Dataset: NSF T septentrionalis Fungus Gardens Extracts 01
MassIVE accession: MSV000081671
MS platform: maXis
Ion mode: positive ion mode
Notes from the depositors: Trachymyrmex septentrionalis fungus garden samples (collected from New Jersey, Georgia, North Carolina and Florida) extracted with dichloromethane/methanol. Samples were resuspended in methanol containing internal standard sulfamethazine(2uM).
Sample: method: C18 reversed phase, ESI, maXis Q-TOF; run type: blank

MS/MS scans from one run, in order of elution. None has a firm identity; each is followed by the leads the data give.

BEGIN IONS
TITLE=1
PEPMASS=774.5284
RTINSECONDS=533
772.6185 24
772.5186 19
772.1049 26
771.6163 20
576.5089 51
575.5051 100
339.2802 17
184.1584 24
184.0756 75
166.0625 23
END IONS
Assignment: Likely the lipid PS 35:2 (C41H76NO10P, [M+H]+). (p = 0.74).
Fragment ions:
  576.5089: C33H71NO4P+
  184.0756: C12H10NO+
  166.0625: C5H13NO3P+

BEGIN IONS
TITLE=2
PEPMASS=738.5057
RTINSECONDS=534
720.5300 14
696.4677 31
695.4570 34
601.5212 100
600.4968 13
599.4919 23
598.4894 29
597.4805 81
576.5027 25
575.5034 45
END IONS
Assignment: Tentatively the lipid PE 36:5 (C41H72NO8P, [M+H]+). (p = 0.59).
Fragment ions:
  601.5212: C39H69O4+
  600.4968: C38H66NO4+
  575.5034: C37H67O4+

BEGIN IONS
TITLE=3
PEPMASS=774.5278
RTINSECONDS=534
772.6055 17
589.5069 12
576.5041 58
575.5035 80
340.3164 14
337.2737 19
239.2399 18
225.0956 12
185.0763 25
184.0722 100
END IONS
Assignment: Likely the lipid PS 35:2 (C41H76NO10P, [M+H]+). (p = 0.88).
Fragment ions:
  589.5069: C37H67NO4+•
  575.5035: C37H67O4+
  337.2737: C21H37O3+
  225.0956: C8H17O7+
  184.0722: C5H15NO4P+

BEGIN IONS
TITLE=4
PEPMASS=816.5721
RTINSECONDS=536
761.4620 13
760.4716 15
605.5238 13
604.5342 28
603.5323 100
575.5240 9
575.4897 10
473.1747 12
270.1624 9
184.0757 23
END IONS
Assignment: Likely the lipid PS 38:2 (C44H82NO10P, [M+H]+). (p = 0.71).
Fragment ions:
  605.5238: C35H74O5P+
  603.5323: C39H71O4+
  575.5240: C34H71O6+
  184.0757: C12H10NO+

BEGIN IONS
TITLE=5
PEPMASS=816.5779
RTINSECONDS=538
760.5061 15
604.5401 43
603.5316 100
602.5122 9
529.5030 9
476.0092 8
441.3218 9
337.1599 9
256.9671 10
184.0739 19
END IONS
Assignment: Tentatively the lipid PS 38:2 (C44H82NO10P, [M+H]+). This scan alone may not settle the call. (p = 0.65).
Fragment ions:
  604.5401: C35H75NO4P+
  603.5316: C39H71O4+
  602.5122: C38H68NO4+
  441.3218: C25H45O6+
  337.1599: C25H21O+
  184.0739: C5H15NO4P+

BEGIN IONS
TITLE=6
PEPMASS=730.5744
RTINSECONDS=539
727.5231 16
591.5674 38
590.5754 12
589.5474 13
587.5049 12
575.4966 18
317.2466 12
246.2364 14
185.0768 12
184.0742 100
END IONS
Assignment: Tentative composition C41H81NO7P+.

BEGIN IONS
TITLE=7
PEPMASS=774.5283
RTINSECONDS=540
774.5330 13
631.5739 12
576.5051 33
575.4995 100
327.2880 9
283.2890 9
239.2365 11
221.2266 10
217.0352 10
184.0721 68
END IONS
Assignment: Composition C41H77NO10P+; not identified further.

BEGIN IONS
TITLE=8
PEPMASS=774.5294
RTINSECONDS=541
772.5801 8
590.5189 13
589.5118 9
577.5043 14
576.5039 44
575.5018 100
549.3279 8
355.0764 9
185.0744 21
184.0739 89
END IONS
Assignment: Likely the lipid PS 35:2 (C41H76NO10P, [M+H]+). (p = 0.74).
Fragment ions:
  575.5018: C37H67O4+
  184.0739: C5H15NO4P+
